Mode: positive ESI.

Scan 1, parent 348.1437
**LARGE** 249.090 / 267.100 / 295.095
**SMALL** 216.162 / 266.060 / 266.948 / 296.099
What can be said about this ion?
Likely formula C18H18O6 ([M+NH4]+, ion C18H22NO6+). This scan alone may not settle the call. (p = 0.92). Retention 3.4 min.
Peak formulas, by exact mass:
- 295.095 = C18H15O4+ (loss of 2 H2O + NH3)
- 249.090 = C17H13O2+ (loss of CH9NO4)
Chance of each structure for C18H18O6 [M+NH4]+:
- O=C(O)CCc1ccc(O)c(-c2cc(CCC(=O)O)ccc2O)c1, p=0.08
- 2,2-bis(3-hydroxyphenyl)hexanedioic acid, O=C(O)CCCC(C(=O)O)(c1cccc(O)c1)c1cccc(O)c1, p=0.03
- O=C(O)CCc1cccc(O)c1-c1c(O)cccc1CCC(=O)O (in silico), p=0.03
- other, p=0.86

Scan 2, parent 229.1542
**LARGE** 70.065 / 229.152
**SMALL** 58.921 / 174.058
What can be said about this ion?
Likely formula C11H20N2O3 ([M+H]+, ion C11H21N2O3+). (p = 0.81). Retention 3.6 min.
Peak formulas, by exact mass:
- 229.152 = precursor
- 70.065 = C4H8N+ (loss of C7H13NO3)
Chance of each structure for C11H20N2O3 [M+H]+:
- Pro-ile, CCC(C)C(NC(=O)C1CCCN1)C(=O)O, p=0.23
- other, p=0.77

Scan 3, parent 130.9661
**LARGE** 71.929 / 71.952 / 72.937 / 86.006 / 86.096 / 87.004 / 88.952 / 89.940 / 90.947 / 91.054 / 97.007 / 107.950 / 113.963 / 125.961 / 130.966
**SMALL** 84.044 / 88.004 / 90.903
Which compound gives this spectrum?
Likely iron adduct ion: FeC2H5NO2+. (p = 0.97). Retention 3.6 min.

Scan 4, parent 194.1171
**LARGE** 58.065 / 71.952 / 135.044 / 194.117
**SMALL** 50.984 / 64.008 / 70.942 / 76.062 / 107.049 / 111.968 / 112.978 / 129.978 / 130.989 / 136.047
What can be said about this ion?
Likely formula C11H16NO2 ([M]+, ion C11H16NO2+). (p = 0.81). Retention 3.6 min.
Peak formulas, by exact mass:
- 194.117 = precursor
- 135.044 = C8H7O2+ (loss of C3H9N)
- 58.065 = C3H8N+ (loss of C8H8O2)
Chance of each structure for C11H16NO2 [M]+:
- (4-carboxyphenyl)methyl-trimethylazanium, C[N+](C)(C)Cc1ccc(C(=O)O)cc1, p=0.48
- (3-carboxyphenyl)methyl-trimethylazanium, C[N+](C)(C)Cc1cccc(C(=O)O)c1, p=0.03
- other, p=0.49

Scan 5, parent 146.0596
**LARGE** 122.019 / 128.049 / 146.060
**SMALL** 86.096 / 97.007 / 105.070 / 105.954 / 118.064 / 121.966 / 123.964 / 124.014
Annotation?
Ion formula C9H8NO+; adduct and structure open. Retention 3.6 min.

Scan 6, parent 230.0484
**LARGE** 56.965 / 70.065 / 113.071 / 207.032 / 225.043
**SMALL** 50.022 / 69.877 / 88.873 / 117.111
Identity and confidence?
Reads as siloxane background ion. (p = 0.95). Retention 3.7 min.

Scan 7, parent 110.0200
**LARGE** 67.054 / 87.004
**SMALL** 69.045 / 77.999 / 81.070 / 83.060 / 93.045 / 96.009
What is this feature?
Unknown. Retention 3.7 min.

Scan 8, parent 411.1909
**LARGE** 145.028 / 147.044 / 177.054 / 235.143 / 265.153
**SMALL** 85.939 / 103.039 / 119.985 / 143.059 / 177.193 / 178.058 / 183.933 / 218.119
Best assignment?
Likely COc1cc(C=CC(=O)NCCCCNC(=O)C=Cc2ccc(O)cc2)ccc1O (C23H26N2O5, [M+H]+). Class: Cinnamic acids and derivatives. (p = 0.71). Retention 3.7 min.
Peak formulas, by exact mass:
- 265.153 = C14H21N2O3+ (loss of C9H6O2)
- 235.143 = C13H19N2O2+ from *NCCCCNC(=O)C=Cc1ccc(O)cc1
- 177.054 = C10H9O3+ feruloyl acylium
- 147.044 = C9H7O2+ coumaroyl acylium
- 145.028 = C9H5O2+
- 103.039 = C4H7O3+
Chance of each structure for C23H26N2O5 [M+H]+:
- COc1cc(C=CC(=O)NCCCCNC(=O)C=Cc2ccc(O)cc2)ccc1O, p=0.71
- Coumaroyl feruloylputrescine, COc1cc(C=CC(=O)N(CCCCN)C(=O)C=Cc2ccc(O)cc2)ccc1O, p=0.04
- other, p=0.25

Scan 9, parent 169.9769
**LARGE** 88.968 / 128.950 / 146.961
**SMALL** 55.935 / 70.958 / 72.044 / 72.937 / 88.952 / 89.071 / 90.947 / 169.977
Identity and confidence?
Reads as inorganic or metal-containing ion. (p = 0.80). Retention 3.7 min.

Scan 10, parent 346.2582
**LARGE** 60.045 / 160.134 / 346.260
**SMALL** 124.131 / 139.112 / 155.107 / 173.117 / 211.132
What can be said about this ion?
Ion formula probably C18H36NO5+. This scan alone may not settle the call. (p = 0.70). Retention 3.8 min.
Peak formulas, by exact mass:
- 346.260 = precursor
- 160.134 = C8H18NO2+ (loss of C10H18O3)
- 60.045 = C2H6NO+

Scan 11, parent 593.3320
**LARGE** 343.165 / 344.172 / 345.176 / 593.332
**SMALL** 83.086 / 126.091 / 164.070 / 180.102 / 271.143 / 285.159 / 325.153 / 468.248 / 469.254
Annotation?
Likely formula C33H44N4O6 ([M+H]+, ion C33H45N4O6+). Class: Tetrapyrroles and derivatives. (p = 0.74). Retention 3.8 min.
Peak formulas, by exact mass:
- 593.332 = precursor
- 468.248 = C26H34N3O5+ (loss of C7H11NO)
- 344.172 = C19H24N2O4+•
- 343.165 = C19H23N2O4+
- 285.159 = C17H21N2O2+
Chance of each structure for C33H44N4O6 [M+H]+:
- CCC1=C(C)C(Cc2[nH]c(C=C3N=C(CC4NC(=O)C(C)C4CC)C(C)=C3CCC(=O)O)c(CCC(=O)O)c2C)NC1=O (in silico), p=0.16
- other, p=0.84

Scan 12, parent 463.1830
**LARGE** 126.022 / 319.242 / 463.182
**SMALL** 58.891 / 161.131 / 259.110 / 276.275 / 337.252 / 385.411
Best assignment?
Ion formula C24H28N2NaO6+; adduct and structure open. Another ion of the same compound would help confirm this. Retention 3.9 min.

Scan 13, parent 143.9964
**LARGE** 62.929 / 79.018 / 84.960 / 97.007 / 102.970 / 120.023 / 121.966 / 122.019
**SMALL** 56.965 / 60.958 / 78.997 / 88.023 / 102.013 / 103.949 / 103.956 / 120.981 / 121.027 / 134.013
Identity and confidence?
Reads as inorganic or metal-containing ion. This scan alone may not settle the call. (p = 0.78). Retention 3.9 min.

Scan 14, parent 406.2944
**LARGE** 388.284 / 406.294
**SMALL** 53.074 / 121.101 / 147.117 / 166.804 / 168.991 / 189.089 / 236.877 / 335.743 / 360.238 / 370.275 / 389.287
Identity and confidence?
Ion formula probably C24H40NO4+. This scan alone may not settle the call. (p = 0.88). Retention 3.9 min.
Peak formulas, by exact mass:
- 406.294 = precursor
- 388.284 = C24H38NO3+ (loss of H2O)
- 370.275 = C24H36NO2+ (loss of 2 H2O)
- 147.117 = C11H15+
- 121.101 = C9H13+
Chance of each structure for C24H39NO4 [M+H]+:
- CN1C(=O)CCC2(C)C3CCC4(C)C(CCC4(O)CCCCC(=O)O)C3CCC12, p=0.09
- COc1cc2c(cc1OC)C1CC(O)(CCC(C)OC)C(CC(C)C)CN1CC2, p=0.03
- other, p=0.88

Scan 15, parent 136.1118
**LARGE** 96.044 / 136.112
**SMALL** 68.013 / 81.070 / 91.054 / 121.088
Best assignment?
Ion formula C9H14N+; adduct and structure open. Retention 3.9 min.

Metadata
Species: Rattus norvegicus
Instrument: Q Exactive
Preparation in this study: Cecum content extracted in 50% methanol, diluted 10x, 5 uL injected; C18 reverse-phase UHPLC on Thermo Q Exactive, positive mode LC-MS/MS.
Setting: site NY
Material: cecum
Extract: 50% MeOH
Method: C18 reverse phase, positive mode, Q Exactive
Dataset: CMI - SEED - Cecum Metabolomics
Accession: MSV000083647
